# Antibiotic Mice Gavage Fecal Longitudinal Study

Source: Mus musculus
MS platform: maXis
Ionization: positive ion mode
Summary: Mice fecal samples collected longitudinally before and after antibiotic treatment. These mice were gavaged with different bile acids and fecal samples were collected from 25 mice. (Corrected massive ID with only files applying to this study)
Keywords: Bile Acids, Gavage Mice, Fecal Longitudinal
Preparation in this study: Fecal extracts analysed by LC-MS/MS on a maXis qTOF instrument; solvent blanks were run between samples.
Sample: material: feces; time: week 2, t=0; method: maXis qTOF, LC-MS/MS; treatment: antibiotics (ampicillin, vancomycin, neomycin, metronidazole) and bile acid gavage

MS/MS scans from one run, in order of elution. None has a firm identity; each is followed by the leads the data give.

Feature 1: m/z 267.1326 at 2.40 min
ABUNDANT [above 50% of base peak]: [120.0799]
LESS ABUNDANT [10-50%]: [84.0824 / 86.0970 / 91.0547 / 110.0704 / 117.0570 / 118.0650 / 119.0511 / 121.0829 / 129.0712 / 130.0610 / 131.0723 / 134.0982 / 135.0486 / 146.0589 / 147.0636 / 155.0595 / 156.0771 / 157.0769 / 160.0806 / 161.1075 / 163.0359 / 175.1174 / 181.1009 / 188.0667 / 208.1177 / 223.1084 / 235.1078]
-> Losses from the precursor: CH4O to 235.1078. Ion formula probably C11H20N2NaO4+. The call may need more than this one scan. Estimated probability 0.64.

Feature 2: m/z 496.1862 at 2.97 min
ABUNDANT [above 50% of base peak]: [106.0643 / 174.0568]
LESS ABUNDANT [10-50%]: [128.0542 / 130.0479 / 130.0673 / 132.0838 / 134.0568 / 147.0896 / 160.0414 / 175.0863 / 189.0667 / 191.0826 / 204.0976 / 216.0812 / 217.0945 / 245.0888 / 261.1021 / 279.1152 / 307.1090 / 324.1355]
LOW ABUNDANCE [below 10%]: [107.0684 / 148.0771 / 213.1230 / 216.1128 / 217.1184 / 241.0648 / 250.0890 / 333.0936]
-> Low-mass fragments fit 106.0643 C7H8N+. Formula: undetermined. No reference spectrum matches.

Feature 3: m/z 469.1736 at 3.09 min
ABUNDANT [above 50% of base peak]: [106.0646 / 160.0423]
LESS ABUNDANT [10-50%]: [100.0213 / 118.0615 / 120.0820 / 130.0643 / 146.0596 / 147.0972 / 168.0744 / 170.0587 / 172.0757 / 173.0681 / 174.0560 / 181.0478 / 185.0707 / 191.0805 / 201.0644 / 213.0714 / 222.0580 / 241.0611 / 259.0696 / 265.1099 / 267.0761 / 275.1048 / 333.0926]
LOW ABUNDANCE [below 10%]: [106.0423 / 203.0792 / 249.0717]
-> Low-mass fragments fit 130.0643 C9H8N+, 106.0646 C7H8N+. Formula: undetermined. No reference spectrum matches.

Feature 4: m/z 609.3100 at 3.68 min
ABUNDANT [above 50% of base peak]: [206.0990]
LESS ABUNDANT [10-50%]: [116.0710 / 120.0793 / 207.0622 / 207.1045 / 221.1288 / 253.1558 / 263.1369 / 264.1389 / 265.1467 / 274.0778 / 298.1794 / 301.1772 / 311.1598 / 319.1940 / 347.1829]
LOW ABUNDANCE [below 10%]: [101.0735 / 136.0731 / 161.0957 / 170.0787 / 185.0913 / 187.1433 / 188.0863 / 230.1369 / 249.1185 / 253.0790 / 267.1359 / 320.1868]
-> Likely formula C29H44N4O10 ([M+H]+, ion C29H45N4O10+). A better scan would help confirm this. Estimated probability 0.82.

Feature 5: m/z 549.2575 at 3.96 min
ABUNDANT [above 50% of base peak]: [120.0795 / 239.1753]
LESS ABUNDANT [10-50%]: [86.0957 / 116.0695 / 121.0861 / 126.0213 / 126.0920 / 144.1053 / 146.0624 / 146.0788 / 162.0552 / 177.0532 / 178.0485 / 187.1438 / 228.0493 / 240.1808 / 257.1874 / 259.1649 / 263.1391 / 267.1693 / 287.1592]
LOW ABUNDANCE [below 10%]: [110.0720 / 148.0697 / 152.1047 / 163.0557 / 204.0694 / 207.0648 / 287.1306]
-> Low-mass fragments fit 126.0920 C7H12NO+, 116.0695 C5H10NO2+, 86.0957 C5H12N+. Formula: undetermined. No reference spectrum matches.

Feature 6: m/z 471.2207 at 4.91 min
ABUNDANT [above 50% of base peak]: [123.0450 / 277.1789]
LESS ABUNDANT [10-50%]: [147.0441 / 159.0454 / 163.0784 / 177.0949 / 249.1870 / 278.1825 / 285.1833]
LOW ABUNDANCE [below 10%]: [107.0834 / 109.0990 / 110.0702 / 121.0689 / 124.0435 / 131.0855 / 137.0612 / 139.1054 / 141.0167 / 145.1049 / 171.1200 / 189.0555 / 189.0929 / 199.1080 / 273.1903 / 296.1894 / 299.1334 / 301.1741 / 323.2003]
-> Peaks explained: 285.1833 C19H25O2+, 277.1789 C17H25O3+, 147.0441 C9H7O2+. Ion formula probably C23H35O10+.

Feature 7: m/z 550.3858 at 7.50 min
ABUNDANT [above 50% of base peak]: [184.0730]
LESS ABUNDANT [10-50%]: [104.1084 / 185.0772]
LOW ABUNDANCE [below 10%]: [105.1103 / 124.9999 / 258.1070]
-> The ion is C28H57NO7P+. Likely class: Glycerophospholipids. A better scan would help confirm this. Estimated probability 0.95.

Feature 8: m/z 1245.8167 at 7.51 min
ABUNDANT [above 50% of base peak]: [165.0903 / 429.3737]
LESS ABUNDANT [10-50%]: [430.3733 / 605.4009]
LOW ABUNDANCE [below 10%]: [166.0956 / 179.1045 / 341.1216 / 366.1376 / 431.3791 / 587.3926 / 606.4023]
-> Fragment formulas: 429.3737 C29H49O2+, 165.0903 C10H13O2+. Ion formula probably C70H117O18+. Estimated probability 0.77.

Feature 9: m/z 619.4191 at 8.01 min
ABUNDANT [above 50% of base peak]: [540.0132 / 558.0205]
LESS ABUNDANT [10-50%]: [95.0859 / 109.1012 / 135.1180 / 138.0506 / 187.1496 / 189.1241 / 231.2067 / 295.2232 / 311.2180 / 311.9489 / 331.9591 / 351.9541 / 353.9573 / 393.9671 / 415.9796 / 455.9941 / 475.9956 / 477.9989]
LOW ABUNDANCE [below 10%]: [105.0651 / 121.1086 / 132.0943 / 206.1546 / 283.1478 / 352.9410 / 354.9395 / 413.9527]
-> Ion formula probably C36H59O8+. Much of the strong signal is not assigned to this ion.

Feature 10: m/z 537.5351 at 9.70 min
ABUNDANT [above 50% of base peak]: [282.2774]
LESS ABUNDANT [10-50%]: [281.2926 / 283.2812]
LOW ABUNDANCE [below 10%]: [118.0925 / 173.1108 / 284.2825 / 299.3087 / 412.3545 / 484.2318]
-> Main product ions: 282.2774 C18H36NO+, 281.2926 C18H37N2+. Tentatively N-[2-(hexadecanoylamino)ethyl]hexadecanamide, CCCCCCCCCCCCCCCC(=O)NCCNC(=O)CCCCCCCCCCCCCCC or a related isomer (C34H68N2O2, [M+H]+). Estimated probability 0.66.
Chance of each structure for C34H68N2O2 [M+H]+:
  N-[2-(hexadecanoylamino)ethyl]hexadecanamide, CCCCCCCCCCCCCCCC(=O)NCCNC(=O)CCCCCCCCCCCCCCC, p=0.66
  not listed, p=0.34
